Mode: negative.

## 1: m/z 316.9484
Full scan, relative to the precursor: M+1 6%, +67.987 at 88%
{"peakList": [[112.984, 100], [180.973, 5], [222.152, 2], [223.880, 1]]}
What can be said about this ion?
Likely inorganic or metal-containing ion. Estimated probability 0.65. RT 13.5 min. CE 25.

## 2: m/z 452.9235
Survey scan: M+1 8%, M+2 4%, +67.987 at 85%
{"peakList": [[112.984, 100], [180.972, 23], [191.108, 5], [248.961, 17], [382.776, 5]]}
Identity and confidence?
Likely inorganic or metal-containing ion. Estimated probability 0.80. RT 13.5 min. CE 25.

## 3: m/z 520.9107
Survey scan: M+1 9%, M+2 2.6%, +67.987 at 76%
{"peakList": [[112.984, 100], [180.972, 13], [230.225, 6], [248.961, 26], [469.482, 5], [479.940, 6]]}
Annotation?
Likely inorganic or metal-containing ion. Estimated probability 0.80. RT 13.5 min. CE 25.

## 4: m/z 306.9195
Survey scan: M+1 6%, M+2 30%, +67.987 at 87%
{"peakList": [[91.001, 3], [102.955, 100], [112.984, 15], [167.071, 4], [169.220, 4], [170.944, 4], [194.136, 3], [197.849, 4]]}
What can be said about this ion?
Likely inorganic or metal-containing ion. Estimated probability 0.80. RT 13.5 min. CE 25.

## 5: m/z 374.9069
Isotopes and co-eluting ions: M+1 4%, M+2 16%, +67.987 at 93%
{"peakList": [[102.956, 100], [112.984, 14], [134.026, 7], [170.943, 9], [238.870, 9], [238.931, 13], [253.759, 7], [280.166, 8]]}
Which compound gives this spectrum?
Likely salt cluster ion: C5H5O10ClNa5-. A better scan would help confirm this. Estimated probability 0.95. RT 13.5 min. CE 25.

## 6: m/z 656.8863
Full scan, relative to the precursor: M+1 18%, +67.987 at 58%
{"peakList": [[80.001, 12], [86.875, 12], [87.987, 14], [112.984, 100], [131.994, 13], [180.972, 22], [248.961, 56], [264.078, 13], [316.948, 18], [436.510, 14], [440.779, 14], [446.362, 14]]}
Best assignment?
Likely inorganic or metal-containing ion. Estimated probability 0.80. RT 13.5 min. CE 25.

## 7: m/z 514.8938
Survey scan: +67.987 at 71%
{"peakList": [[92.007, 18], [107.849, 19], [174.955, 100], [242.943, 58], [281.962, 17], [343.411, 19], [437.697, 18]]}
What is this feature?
Likely inorganic or metal-containing ion. Estimated probability 0.65. RT 13.5 min. CE 25.

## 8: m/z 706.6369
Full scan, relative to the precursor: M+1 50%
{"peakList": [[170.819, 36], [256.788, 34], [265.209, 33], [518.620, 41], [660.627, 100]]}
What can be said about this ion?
Best ion formula, uncertain: C44H84NO5-. A better scan would help confirm this. RT 13.5 min. CE 25.

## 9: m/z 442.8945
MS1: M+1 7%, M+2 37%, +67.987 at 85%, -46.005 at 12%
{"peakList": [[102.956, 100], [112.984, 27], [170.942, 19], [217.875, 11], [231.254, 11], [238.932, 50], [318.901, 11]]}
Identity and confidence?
Likely inorganic or metal-containing ion. Estimated probability 0.80. RT 13.6 min. CE 25.

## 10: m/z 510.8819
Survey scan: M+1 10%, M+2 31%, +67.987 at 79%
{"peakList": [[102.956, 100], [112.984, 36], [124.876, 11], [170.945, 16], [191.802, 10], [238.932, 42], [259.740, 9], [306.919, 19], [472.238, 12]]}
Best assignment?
Likely inorganic or metal-containing ion. Estimated probability 0.80. RT 13.6 min. CE 25.

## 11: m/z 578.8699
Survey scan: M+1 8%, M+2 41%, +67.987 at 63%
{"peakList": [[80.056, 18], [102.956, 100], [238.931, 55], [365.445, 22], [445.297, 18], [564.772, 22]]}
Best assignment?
Likely inorganic or metal-containing ion. Estimated probability 0.65. RT 13.6 min. CE 25.

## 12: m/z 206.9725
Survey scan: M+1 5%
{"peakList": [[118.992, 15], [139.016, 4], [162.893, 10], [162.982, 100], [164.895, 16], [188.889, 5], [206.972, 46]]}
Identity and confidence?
Likely inorganic or metal-containing ion. Estimated probability 0.80. RT 13.6 min. CE 25.

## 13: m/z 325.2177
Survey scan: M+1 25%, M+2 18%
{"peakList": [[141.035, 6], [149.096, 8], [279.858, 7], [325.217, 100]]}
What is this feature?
Best ion formula, uncertain: C22H29O2-. A better scan would help confirm this. RT 13.6 min. CE 25.

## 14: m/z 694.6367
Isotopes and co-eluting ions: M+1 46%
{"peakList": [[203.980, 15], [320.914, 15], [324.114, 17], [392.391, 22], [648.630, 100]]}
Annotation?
Best ion formula, uncertain: C43H84NO5-. Estimated probability 0.82. RT 13.6 min. CE 25.
Peaks: m/z 648.630 C42H82NO3- loss of CH2O2

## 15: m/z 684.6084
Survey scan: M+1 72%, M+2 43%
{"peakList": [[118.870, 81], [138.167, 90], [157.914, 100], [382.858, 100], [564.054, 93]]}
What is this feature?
Likely inorganic or metal-containing ion. Estimated probability 0.65. RT 13.6 min. CE 25.

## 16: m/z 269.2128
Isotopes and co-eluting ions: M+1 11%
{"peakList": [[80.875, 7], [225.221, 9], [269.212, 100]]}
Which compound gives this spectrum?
Best ion formula, uncertain: C16H29O3-. A better scan would help confirm this. RT 13.6 min. CE 25.

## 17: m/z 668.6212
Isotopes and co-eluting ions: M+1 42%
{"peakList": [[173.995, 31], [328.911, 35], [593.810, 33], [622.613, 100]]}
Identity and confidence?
Composition C41H82NO5-; not identified further. A better scan would help confirm this. Estimated probability 0.96. RT 13.6 min. CE 25.
Peaks: m/z 622.613 C40H80NO3- loss of CH2O2

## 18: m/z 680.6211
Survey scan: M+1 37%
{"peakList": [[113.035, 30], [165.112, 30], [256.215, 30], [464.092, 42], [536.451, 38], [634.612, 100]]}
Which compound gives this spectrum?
Best ion formula, uncertain: C42H82NO5-. A better scan would help confirm this. Much of the strong signal is not assigned to this ion. RT 13.6 min. CE 25.

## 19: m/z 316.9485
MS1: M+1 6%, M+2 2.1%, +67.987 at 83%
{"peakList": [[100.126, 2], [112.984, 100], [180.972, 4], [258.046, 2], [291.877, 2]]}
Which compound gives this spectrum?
Likely inorganic or metal-containing ion. Estimated probability 0.65. RT 13.6 min. CE 25.

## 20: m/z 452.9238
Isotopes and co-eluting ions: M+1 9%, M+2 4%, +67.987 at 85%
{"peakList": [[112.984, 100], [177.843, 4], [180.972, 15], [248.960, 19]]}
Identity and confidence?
Likely inorganic or metal-containing ion. Estimated probability 0.80. RT 13.6 min. CE 25.

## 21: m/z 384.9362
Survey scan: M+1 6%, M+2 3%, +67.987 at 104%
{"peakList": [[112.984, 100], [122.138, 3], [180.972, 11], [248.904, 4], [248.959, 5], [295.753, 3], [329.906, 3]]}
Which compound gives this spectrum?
Likely salt cluster ion: C6O6F9Na2-. Estimated probability 0.96. RT 13.6 min. CE 25.

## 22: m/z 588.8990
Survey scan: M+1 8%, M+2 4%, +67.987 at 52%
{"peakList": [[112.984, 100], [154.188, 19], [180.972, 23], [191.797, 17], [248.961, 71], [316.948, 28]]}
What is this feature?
Likely inorganic or metal-containing ion. Estimated probability 0.80. RT 13.6 min. CE 25.

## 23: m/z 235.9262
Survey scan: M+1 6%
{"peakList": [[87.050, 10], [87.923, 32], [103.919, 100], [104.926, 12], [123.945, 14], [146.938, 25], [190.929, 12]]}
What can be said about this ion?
Likely inorganic or metal-containing ion. Estimated probability 0.80. RT 13.6 min. CE 25.

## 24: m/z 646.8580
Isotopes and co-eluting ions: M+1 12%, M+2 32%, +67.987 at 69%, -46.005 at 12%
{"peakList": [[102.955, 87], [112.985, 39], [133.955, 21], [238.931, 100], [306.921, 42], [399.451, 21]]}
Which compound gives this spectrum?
Likely inorganic or metal-containing ion. Estimated probability 0.80. RT 13.6 min. CE 25.

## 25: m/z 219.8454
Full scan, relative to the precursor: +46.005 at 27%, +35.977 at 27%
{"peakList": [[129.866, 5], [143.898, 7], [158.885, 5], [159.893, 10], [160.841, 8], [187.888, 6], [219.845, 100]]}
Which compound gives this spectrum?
Likely inorganic or metal-containing ion. Estimated probability 0.80. RT 13.6 min. CE 25.

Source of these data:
Sample origin: Homo sapiens
Instrument: Thermo Q Exactive Orbitrap
Medium: DMEM with 10% fetal bovine serum
Strain: RCC4
Material: renal cancer cells
Method: negative ion mode
Genotype: STBD1 knockdown (shSTBD1)
Extract: methanol-chloroform lipid extraction
Title: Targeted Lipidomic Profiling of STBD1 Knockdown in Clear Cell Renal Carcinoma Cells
